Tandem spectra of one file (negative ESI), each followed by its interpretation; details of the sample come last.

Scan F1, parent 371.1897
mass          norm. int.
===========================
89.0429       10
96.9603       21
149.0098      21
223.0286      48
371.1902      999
Fragment formulas: 96.9603 HO4S-, 89.0429 C4H9S-. Best ion formula, uncertain: C19H31O5S-.

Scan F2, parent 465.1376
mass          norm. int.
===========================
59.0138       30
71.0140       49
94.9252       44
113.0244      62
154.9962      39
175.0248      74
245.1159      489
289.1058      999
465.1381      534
Losses from the precursor: C6H8O6 to 289.1058. Ion C20H26NaO11-, likely [M+Na-2H]- of C20H28O11; structure open. This ion alone may not settle the call.

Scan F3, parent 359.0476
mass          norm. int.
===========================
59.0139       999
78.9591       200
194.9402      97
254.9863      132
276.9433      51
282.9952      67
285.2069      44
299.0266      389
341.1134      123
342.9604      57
Losses from the precursor: C2H4O2 to 299.0266. Candidate ion formulas, none certain: C22H12ClO3- (49% of fragment height). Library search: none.

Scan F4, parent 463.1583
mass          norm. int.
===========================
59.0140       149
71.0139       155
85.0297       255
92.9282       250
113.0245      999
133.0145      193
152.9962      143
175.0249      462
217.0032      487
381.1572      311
No confident formula. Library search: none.

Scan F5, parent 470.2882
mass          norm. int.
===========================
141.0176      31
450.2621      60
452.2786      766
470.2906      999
Losses from the precursor: H2O to 452.2786. [M+Na-2H]- of C26H43NO5; probably Glycoursodeoxycholic acid, CC(CCC(=O)NCC(=O)O)C1CCC2C3C(O)CC4CC(O)CCC4(C)C3CCC12C or a near isomer. This ion alone may not settle the call.

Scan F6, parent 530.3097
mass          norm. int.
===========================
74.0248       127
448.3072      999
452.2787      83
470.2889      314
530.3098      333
Losses from the precursor: C2H4O2 to 470.2889. No confident formula. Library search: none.

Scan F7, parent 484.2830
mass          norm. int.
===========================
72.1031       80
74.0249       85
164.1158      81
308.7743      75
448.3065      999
Losses from the precursor: HCl to 448.3065. [M+Cl]- of C26H43NO5; probably glycodeoxycholic acid, CC(CCC(=O)NCC(=O)O)C1CCC2C3CCC4CC(O)CCC4(C)C3CC(O)C12C or a near isomer.
Chance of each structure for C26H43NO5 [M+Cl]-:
glycodeoxycholic acid, CC(CCC(=O)NCC(=O)O)C1CCC2C3CCC4CC(O)CCC4(C)C3CC(O)C12C, p=0.49
Glycoursodeoxycholic acid, CC(CCC(=O)NCC(=O)O)C1CCC2C3C(O)CC4CC(O)CCC4(C)C3CCC12C, p=0.22
Glycohyodeoxycholic acid, CC(CCC(=O)NCC(=O)O)C1CCC2C3CC(O)C4CC(O)CCC4(C)C3CCC12C, p=0.08
something else, p=0.21

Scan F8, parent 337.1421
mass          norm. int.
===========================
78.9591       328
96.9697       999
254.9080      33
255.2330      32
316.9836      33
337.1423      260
Best ion formula, uncertain: C14H26O7P-.

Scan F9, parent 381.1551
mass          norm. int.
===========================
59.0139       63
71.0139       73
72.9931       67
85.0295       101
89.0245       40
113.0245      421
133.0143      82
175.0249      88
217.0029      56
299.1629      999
Ion C19H25O8-, likely [M-H]- of C19H26O8; structure open.

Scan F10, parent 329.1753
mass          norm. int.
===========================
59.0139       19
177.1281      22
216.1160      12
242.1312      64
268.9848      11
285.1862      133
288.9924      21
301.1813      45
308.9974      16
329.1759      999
Losses from the precursor: CO to 301.1813, CO2 to 285.1862. Tentatively Carnosol, CC(C)c1cc2c(c(O)c1O)C13CCCC(C)(C)C1CC2OC3=O (C20H26O4, [M-H]-). Likely class: Prenol lipids.
Chance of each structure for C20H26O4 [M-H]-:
Carnosol, CC(C)c1cc2c(c(O)c1O)C13CCCC(C)(C)C1CC2OC3=O, p=0.50
CC(C)C1C(O)C(=O)C2=C3OC(=O)C4=C3C(C)(CCC4)CCC21C, p=0.13
CC(C)c1cc2c(c(O)c1O)C13CCCC(C)(COC1=O)C3CC2, p=0.05
CC(C)c1cc2c(c(O)c1O)C1C3CCC(C)(C)C1CC2OC3=O, p=0.04
something else, p=0.28

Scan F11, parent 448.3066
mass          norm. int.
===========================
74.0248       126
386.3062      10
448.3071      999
Main product ions: 386.3062 C25H40NO2-, 74.0248 C2H4NO2-. [M-H]- of C26H43NO5; probably Glycoursodeoxycholic acid, CC(CCC(=O)NCC(=O)O)C1CCC2C3C(O)CC4CC(O)CCC4(C)C3CCC12C or a near isomer. Likely class: Steroids and steroid derivatives.
Chance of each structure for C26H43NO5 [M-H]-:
glycodeoxycholic acid, CC(CCC(=O)NCC(=O)O)C1CCC2C3CCC4CC(O)CCC4(C)C3CC(O)C12C, p=0.30
Glycoursodeoxycholic acid, CC(CCC(=O)NCC(=O)O)C1CCC2C3C(O)CC4CC(O)CCC4(C)C3CCC12C, p=0.17
Glycohyodeoxycholic acid, CC(CCC(=O)NCC(=O)O)C1CCC2C3CC(O)C4CC(O)CCC4(C)C3CCC12C, p=0.15
something else, p=0.38

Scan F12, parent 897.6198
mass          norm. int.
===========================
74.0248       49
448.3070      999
Best ion formula, uncertain: C52H85N2O10-.

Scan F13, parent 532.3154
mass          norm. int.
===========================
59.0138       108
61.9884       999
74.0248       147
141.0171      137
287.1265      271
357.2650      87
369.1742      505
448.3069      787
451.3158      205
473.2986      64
No confident formula. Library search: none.

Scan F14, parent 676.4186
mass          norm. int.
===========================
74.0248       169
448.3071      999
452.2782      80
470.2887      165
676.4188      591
Candidate ion formulas, none certain: C34H63NO10P- (100% of fragment height). If right, neutral C34H64NO10P, [M-H]-. If C34H63NO10P-: fragment formulas: 470.2887 C21H45NO8P-, 452.2782 C21H43NO7P-, 448.3071 C26H42NO5-, 74.0248 C2H4NO2-. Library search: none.

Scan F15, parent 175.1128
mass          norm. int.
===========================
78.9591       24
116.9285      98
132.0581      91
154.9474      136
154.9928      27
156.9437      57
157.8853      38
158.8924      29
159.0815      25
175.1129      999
Composition C12H15O-; not identified further. This ion alone may not settle the call.

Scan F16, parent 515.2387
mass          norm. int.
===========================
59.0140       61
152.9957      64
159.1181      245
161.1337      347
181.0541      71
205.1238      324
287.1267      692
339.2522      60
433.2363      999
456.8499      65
No confident formula. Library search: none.

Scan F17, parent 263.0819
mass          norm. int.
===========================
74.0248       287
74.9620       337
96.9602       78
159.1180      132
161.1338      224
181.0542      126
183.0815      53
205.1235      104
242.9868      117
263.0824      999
No confident formula. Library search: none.

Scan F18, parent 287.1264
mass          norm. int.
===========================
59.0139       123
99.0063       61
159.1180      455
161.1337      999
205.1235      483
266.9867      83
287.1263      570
Candidate ion formulas, none certain: C15H18F3O2- (78% of fragment height). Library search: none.

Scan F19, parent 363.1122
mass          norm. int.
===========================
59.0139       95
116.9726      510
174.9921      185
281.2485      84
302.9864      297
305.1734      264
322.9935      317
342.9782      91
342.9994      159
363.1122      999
No confident formula. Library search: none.

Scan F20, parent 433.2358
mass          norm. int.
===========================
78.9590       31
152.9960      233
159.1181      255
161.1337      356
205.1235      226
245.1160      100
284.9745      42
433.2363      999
Probably LPA 18:2, C21H39O7P, as [M-H]-.

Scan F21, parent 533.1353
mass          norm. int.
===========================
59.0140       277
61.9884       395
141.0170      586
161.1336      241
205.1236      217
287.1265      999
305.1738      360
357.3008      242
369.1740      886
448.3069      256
No confident formula. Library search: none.

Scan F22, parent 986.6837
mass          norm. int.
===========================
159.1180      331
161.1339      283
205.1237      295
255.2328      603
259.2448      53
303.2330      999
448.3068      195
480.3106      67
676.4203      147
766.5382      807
Fragments: 766.5382 C43H77NO8P-, 303.2330 C20H31O2-, 255.2328 C16H31O2-, 205.1237 C13H17O2-, 161.1339 C12H17-, 159.1180 C12H15-. Ion C57H97NO10P-, likely [M+HCOO]- of C56H96NO8P; structure open.

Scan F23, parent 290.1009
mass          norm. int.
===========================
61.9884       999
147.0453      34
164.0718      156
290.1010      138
Candidate ion formulas, none certain: C8H21NO8P- (69% of fragment height). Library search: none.

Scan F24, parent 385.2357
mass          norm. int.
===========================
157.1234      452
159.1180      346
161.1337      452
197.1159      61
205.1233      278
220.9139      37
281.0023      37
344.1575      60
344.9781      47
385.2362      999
Candidate ion formulas, none certain: C17H38O7P- (51% of fragment height). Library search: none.

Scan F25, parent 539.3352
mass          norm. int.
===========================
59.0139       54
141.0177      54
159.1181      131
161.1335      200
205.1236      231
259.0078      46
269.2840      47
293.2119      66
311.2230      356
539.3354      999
No confident formula. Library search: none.

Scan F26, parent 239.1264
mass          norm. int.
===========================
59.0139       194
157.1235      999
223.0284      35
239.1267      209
No confident formula. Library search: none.

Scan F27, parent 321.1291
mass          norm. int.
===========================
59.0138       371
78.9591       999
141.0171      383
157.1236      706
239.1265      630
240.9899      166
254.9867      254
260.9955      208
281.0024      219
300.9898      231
No confident formula. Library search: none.

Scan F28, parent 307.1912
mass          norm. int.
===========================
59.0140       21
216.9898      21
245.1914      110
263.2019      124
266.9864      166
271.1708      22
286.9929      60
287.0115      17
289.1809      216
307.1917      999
Losses from the precursor: H2O to 289.1809, 2 H2O to 271.1708, CO2 to 263.2019. A weak lead: FA 18:4;O2, C18H28O4, [M-H]-.

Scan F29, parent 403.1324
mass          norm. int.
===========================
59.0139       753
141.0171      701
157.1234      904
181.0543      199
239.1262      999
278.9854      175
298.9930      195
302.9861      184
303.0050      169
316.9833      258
No confident formula. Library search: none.

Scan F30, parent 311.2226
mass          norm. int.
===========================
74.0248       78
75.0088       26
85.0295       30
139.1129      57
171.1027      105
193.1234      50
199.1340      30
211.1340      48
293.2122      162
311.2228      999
Losses from the precursor: H2O to 293.2122. Fragments: 293.2122 C18H29O3-, 171.1027 C9H15O3-. A weak lead: FA 18:2;O2, C18H32O4, [M-H]-.

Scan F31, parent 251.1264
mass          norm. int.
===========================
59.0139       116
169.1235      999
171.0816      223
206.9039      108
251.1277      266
No confident formula. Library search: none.

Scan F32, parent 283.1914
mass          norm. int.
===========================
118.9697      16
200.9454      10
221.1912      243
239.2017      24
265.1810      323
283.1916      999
Losses from the precursor: H2O to 265.1810. Fragment formulas: 265.1810 C16H25O3-, 239.2017 C15H27O2-, 221.1912 C15H25O-. Ion C16H27O4-, likely [M-H]- of C16H28O4; structure open. Likely class: Fatty Acyls.

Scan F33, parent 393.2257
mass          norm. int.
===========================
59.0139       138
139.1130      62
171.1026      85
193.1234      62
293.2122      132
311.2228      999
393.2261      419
No confident formula. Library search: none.

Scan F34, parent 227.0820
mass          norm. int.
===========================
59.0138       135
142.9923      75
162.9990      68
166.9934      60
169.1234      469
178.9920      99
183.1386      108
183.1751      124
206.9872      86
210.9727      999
No confident formula. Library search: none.
